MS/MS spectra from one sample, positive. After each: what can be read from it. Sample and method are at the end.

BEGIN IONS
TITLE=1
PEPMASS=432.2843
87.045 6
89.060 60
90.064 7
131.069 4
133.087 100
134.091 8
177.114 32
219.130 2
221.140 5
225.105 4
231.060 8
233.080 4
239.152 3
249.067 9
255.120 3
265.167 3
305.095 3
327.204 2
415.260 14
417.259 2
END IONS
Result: Likely Nonaethylene glycol, OCCOCCOCCOCCOCCOCCOCCOCCOCCO (C18H38O10, [M+NH4]+). Class: Organooxygen compounds. Observed at 3.0 min.
Annotated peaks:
221.140 C10H21O5+ from *CCOCCOCCOCCOCCO
177.114 C8H17O4+ from *CCOCCOCCOCCO
133.087 C6H13O3+ from *CCOCCOCCO
131.069 C6H11O3+
89.060 C4H9O2+ from *CCOCCO
87.045 C4H7O2+
Candidates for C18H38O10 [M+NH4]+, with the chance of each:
Nonaethylene glycol, OCCOCCOCCOCCOCCOCCOCCOCCOCCO: 86%
other: 14%

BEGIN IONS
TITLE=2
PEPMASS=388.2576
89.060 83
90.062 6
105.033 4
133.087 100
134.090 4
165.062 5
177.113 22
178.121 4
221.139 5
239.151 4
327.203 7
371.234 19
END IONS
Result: Likely Octaethylene glycol, OCCOCCOCCOCCOCCOCCOCCOCCO (C16H34O9, [M+NH4]+). Class: Organooxygen compounds. Observed at 2.8 min.
Annotated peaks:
327.203 C14H31O8+ from *OCCOCCOCCOCCOCCOCCOCCO
177.113 C8H17O4+ from *CCOCCOCCOCCO
133.087 C6H13O3+ from *CCOCCOCCO
89.060 C4H9O2+ from *CCOCCO
Candidates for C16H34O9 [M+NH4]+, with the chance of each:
Octaethylene glycol, OCCOCCOCCOCCOCCOCCOCCOCCO: 88%
other: 12%

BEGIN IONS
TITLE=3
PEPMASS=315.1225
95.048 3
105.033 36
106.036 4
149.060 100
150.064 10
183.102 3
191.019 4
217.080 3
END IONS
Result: Tentatively Diethylene glycol dibenzoate, O=C(OCCOCCOC(=O)c1ccccc1)c1ccccc1 (C18H18O5, [M+H]+). Observed at 1.1 min.
Annotated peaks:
149.060 C9H9O2+
105.033 C7H5O+
Candidates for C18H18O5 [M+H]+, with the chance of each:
Diethylene glycol dibenzoate, O=C(OCCOCCOC(=O)c1ccccc1)c1ccccc1: 56%
other: 44%

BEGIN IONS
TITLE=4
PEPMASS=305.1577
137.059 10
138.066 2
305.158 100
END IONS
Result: Likely Hexaethylene glycol, OCCOCCOCCOCCOCCOCCO (C12H26O7, [M+Na]+). Another ion of the same compound would help confirm this. Observed at 2.0 min.

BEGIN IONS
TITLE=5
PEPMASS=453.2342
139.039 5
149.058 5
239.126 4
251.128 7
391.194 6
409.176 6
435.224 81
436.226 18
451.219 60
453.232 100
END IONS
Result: Ion C19H34N4NaO7+, likely [M+Na]+ of C19H34N4O7; structure open. Another ion of the same compound would help confirm this. Observed at 2.9 min.
Annotated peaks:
453.232 C19H34N4NaO7+ precursor
435.224 C19H32N4NaO6+ loss of H2O
139.039 C7H7O3+

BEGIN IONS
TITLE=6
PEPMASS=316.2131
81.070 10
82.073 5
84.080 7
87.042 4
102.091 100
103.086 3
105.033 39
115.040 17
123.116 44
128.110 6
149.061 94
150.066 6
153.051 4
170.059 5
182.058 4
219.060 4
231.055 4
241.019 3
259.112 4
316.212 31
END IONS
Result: Ion C16H30NO5+, likely [M+H]+ of C16H29NO5; structure open. Class: Fatty Acyls. Observed at 2.4 min.
Annotated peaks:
316.212 C16H30NO5+ precursor
149.061 C9H9O2+
123.116 C9H15+
115.040 C5H7O3+
105.033 C7H5O+
102.091 C5H12NO+
84.080 C5H10N+
81.070 C6H9+
Candidates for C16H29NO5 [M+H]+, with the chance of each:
COC(=O)CCC(=O)OCCN1C(C)(C)CC(O)CC1(C)C: 21%
COC(=O)CCC(=O)OC1CC(C)(C)N(CCO)C(C)(C)C1 (in silico): 6%
other: 73%

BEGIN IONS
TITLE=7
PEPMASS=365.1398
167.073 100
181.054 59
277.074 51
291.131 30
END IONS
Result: Ion formula probably C20H22NaO5+. Another ion of the same compound would help confirm this. Observed at 3.4 min.

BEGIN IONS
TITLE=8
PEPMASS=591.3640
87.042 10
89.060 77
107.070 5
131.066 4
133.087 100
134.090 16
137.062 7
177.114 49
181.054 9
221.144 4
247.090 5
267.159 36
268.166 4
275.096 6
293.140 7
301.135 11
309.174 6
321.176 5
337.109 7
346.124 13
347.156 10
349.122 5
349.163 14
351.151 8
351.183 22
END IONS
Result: Likely HO-PEG13-OH, OCCOCCOCCOCCOCCOCCOCCOCCOCCOCCOCCOCCOCCO (C26H54O14, [M+H]+). Class: Organooxygen compounds. A better scan would help confirm this. Observed at 3.4 min.
Annotated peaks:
347.156 C12H27O11+
293.140 C16H21O5+
275.096 C8H19O10+
267.159 C15H23O4+
177.114 C8H17O4+ from *CCOCCOCCOCCO
137.062 C8H9O2+
133.087 C6H13O3+ from *CCOCCOCCO
107.070 C4H11O3+ from *OCCOCCO
89.060 C4H9O2+ from *CCOCCO
87.042 C4H7O2+
Candidates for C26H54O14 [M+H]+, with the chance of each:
HO-PEG13-OH, OCCOCCOCCOCCOCCOCCOCCOCCOCCOCCOCCOCCOCCO: 86%
other: 14%

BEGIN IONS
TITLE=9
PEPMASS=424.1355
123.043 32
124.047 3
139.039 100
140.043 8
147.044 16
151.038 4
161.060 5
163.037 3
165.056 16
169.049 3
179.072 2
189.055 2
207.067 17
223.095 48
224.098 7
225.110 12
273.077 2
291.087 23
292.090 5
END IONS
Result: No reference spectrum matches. Formula candidates: C18H22N3O9+ (score 0.29, explains 100%). Observed at 1.6 min.

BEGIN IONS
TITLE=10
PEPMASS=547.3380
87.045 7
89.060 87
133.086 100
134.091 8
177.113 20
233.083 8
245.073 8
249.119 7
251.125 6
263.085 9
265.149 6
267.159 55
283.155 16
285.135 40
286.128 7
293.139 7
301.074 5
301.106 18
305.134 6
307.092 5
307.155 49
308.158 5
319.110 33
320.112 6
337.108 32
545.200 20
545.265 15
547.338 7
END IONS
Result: Tentatively dodecaethylene glycol, OCCOCCOCCOCCOCCOCCOCCOCCOCCOCCOCCOCCO (C24H50O13, [M+H]+). A better scan would help confirm this. Observed at 3.3 min.
Annotated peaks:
547.338 C24H51O13+ precursor
293.139 C16H21O5+
285.135 C14H21O6+
283.155 C15H23O5+
267.159 C15H23O4+
233.083 C13H13O4+
177.113 C8H17O4+
133.086 C6H13O3+
89.060 C4H9O2+
87.045 C4H7O2+
Candidates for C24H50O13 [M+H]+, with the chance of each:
dodecaethylene glycol, OCCOCCOCCOCCOCCOCCOCCOCCOCCOCCOCCOCCO: 70%
other: 30%

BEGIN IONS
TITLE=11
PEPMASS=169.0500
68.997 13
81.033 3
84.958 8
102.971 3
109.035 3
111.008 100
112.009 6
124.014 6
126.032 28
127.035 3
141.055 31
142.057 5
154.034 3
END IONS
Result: Tentatively 2,6-Dimethoxyquinone, COC1=CC(=O)C=C(OC)C1=O (C8H8O4, [M+H]+). Class: Organooxygen compounds. Observed at 1.8 min.
Annotated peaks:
141.055 C7H9O3+ loss of CO
111.008 C5H3O3+ loss of C3H6O
68.997 C3HO2+
Candidates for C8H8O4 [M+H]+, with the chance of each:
2,6-Dimethoxyquinone, COC1=CC(=O)C=C(OC)C1=O: 60%
2,5-Dimethoxy-1,4-benzoquinone, COC1=CC(=O)C(OC)=CC1=O: 14%
4,5-dimethoxycyclohexa-3,5-diene-1,2-dione, COC1=CC(=O)C(=O)C=C1OC: 5%
3,5-dimethoxycyclohexa-3,5-diene-1,2-dione, COC1=CC(=O)C(=O)C(OC)=C1: 4%
other: 17%

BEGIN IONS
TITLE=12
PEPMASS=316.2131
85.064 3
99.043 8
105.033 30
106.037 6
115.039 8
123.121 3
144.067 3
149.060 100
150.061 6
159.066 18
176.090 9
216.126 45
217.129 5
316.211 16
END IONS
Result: Tentatively COC(=O)CCC(=O)OCCN1C(C)(C)CC(O)CC1(C)C or a related isomer (C16H29NO5, [M+H]+). Observed at 1.5 min.
Annotated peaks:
316.211 C16H30NO5+ precursor
216.126 C10H18NO4+
176.090 C7H14NO4+
159.066 C7H11O4+
149.060 C9H9O2+
115.039 C5H7O3+
105.033 C7H5O+
99.043 C5H7O2+
Candidates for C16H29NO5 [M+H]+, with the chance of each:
COC(=O)CCC(=O)OCCN1C(C)(C)CC(O)CC1(C)C: 41%
C=C(CC(=O)OC)OOCCN1C(C)(C)CC(O)CC1(C)C: 7%
COC(=O)CCC(=O)OCCN1C(C)(C)CCC(O)C1(C)C: 5%
other: 47%

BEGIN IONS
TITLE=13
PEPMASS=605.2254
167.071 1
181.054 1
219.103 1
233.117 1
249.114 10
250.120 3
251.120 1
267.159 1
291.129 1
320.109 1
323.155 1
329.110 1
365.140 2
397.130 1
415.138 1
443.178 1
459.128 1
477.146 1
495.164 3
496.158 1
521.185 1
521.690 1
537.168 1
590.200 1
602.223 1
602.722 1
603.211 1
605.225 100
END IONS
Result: [M+Na]+ of C28H38O13; probably Lyoniresinol 9'-glucoside, COc1cc(C2c3c(cc(OC)c(O)c3OC)CC(CO)C2COC2OC(CO)C(O)C(O)C2O)cc(OC)c1O or a near isomer. Observed at 3.1 min.
Annotated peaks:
605.225 C28H38NaO13+ precursor
477.146 C23H25O11+
459.128 C21H24NaO10+
329.110 C11H21O11+
249.114 C14H17O4+
219.103 C13H15O3+
167.071 C9H11O3+
Candidates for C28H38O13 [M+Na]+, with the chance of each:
Lyoniresinol 9'-glucoside, COc1cc(C2c3c(cc(OC)c(O)c3OC)CC(CO)C2COC2OC(CO)C(O)C(O)C2O)cc(OC)c1O: 45%
Lyoniresinol 9-glucoside, COc1cc(C2c3c(cc(OC)c(O)c3OC)CC(COC3OC(CO)C(O)C(O)C3O)C2CO)cc(OC)c1O: 12%
COc1cc(C2c3c(cc(OC)c(OC)c3O)CC(CO)C2COC2OC(CO)C(O)C(O)C2O)cc(OC)c1O: 10%
COc1cc(C2c3cc(OC)c(OC4OC(CO)C(O)C(O)C4O)c(OC)c3CC(CO)C2CO)cc(OC)c1O: 7%
COc1cc(C2c3cc(OC)c(O)c(OC)c3CC(CO)C2COC2OC(CO)C(O)C(O)C2O)cc(OC)c1O: 7%
other: 19%

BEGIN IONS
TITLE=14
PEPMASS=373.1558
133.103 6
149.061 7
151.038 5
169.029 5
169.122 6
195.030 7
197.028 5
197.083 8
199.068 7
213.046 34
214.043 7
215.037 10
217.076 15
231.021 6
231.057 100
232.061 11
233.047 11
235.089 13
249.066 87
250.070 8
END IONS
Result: Reads as metal adduct ion. A better scan would help confirm this. Observed at 3.1 min.

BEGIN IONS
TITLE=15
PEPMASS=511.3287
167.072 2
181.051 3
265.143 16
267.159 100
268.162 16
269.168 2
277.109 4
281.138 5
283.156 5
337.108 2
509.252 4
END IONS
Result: Ion formula C26H48NaO8+; adduct and structure open. A better scan would help confirm this. Observed at 3.1 min.
Annotated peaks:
283.156 C15H23O5+

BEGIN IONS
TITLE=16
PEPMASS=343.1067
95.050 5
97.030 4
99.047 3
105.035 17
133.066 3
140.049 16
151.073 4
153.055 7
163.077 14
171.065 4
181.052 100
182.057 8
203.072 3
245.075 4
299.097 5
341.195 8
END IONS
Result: Tentatively COc1cc(C(=O)OCC2OC(O)C(O)C(O)C2O)cc(OC)c1O or a related isomer (C15H20O10, [M+H-H2O]+). Observed at 3.3 min.
Annotated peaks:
181.052 C9H9O4+
163.077 C10H11O2+
153.055 C8H9O3+
105.035 C7H5O+
95.050 C6H7O+
Candidates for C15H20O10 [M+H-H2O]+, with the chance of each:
COc1cc(C(=O)OCC2OC(O)C(O)C(O)C2O)cc(OC)c1O: 30%
Benzoic acid + 1O, 2MeO, O-Hex, COc1cc(C(=O)OC2OC(CO)C(O)C(O)C2O)cc(OC)c1O: 8%
COc1cc(C(=O)OC2C(O)OC(CO)C(O)C2O)cc(OC)c1O: 5%
COc1cc(C(=O)OC2C(O)C(O)OC(CO)C2O)cc(OC)c1O (in silico): 4%
other: 53%

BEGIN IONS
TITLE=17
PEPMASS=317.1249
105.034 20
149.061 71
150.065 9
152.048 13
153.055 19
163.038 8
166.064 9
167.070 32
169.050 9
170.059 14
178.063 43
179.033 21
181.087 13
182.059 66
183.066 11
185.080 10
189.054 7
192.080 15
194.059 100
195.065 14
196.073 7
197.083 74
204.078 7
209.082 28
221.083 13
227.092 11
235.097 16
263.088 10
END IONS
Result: Ion C14H21O8+, likely [M+H]+ of C14H20O8; structure open. A better scan would help confirm this. Observed at 2.5 min.
Annotated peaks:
235.097 C13H15O4+ loss of CH6O4
227.092 C11H15O5+ loss of C3H6O3
221.083 C12H13O4+ loss of C2H8O4
209.082 C11H13O4+
197.083 C10H13O4+
189.054 C11H9O3+
185.080 C9H13O4+
183.066 C9H11O4+
181.087 C10H13O3+
169.050 C8H9O4+
167.070 C9H11O3+
163.038 C9H7O3+
153.055 C8H9O3+
149.061 C9H9O2+
105.034 C7H5O+

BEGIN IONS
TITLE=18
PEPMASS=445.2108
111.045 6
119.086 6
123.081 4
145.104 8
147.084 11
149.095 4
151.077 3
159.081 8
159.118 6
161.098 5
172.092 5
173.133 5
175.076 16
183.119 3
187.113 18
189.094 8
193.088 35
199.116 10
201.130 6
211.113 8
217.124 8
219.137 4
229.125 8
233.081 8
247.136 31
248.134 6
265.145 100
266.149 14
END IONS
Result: Ion C21H33O10+, likely [M+H]+ of C21H32O10; structure open. A better scan would help confirm this. Observed at 2.9 min.
Annotated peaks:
265.145 C15H21O4+
247.136 C15H19O3+
233.081 C13H13O4+
229.125 C15H17O2+
219.137 C14H19O2+
217.124 C14H17O2+
211.113 C15H15O+
193.088 C11H13O3+
187.113 C13H15O+
175.076 C11H11O2+
173.133 C13H17+
159.118 C12H15+
159.081 C11H11O+
123.081 C8H11O+
119.086 C9H11+
111.045 C6H7O2+

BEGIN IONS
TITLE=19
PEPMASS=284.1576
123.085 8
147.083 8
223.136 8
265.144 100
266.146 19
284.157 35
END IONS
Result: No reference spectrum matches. Formula candidates: C13H22N3O4+ (score 0.08, explains 56%). Observed at 2.9 min.

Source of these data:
Organism or sample type: Homo sapiens
Acquired on: maXis
Preparation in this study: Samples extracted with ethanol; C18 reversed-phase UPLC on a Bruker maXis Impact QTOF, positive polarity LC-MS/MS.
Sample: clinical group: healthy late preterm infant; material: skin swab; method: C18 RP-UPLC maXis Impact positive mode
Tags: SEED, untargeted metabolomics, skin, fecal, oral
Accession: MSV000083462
